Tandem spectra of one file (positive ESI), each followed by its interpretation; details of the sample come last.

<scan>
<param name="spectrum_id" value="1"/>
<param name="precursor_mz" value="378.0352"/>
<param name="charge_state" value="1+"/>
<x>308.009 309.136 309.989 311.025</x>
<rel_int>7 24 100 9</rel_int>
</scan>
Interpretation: Reads as inorganic or metal-containing ion. A better scan would help confirm this. Estimated probability 0.78. RT = 35.1 min Collision energy 35.

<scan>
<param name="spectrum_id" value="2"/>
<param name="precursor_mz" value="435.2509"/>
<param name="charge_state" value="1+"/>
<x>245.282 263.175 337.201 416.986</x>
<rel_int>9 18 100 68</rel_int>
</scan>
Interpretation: Best ion formula, uncertain: C21H40O7P+. A better scan would help confirm this. RT = 35.1 min Collision energy 35.

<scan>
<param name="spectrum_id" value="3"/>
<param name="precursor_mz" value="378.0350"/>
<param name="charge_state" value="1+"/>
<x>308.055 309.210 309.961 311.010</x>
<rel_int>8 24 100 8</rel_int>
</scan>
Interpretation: Reads as inorganic or metal-containing ion. A better scan would help confirm this. Estimated probability 0.78. RT = 35.1 min Collision energy 35.

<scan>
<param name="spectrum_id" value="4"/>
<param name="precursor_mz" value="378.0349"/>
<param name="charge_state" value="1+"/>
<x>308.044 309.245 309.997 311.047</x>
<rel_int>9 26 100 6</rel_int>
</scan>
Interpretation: Reads as inorganic or metal-containing ion. A better scan would help confirm this. Estimated probability 0.78. RT = 35.2 min Collision energy 35.

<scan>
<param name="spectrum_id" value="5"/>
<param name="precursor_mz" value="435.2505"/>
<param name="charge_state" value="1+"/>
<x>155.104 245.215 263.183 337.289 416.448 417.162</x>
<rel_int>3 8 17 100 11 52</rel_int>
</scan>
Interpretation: Best ion formula, uncertain: C21H40O7P+. A better scan would help confirm this. Much of the strong signal is not assigned to this ion. RT = 35.1 min Collision energy 35.

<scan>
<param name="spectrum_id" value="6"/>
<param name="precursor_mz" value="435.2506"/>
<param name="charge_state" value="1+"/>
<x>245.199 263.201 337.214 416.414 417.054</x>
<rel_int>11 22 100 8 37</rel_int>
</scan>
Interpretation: Likely the lipid LPA 18:2 (C21H39O7P, [M+H]+). A better scan would help confirm this. Estimated probability 0.71. RT = 35.1 min Collision energy 35.
Assigned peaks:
- m/z 263.201 C17H27O2+
- m/z 337.214 C16H34O5P+ loss of C5H6O2

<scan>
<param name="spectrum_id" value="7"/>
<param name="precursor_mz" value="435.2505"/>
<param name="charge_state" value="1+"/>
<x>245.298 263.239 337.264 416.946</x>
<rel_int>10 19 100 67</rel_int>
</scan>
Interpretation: Best ion formula, uncertain: C21H40O7P+. A better scan would help confirm this. Much of the strong signal is not assigned to this ion. RT = 35.2 min Collision energy 35.

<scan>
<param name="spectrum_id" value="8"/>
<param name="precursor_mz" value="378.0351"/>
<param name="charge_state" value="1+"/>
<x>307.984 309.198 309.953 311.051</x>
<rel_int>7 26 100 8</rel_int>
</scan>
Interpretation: Reads as inorganic or metal-containing ion. A better scan would help confirm this. Estimated probability 0.78. RT = 35.1 min Collision energy 35.

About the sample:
Listed for the study as a whole: Jatropha curcas, blank sample
Mass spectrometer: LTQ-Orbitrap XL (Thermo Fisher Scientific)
Run details: isolate: KDRI2022_SE15_JC0004; organism: Jatropha curcas; dev stage: stage 4; tissue: fruit
Project: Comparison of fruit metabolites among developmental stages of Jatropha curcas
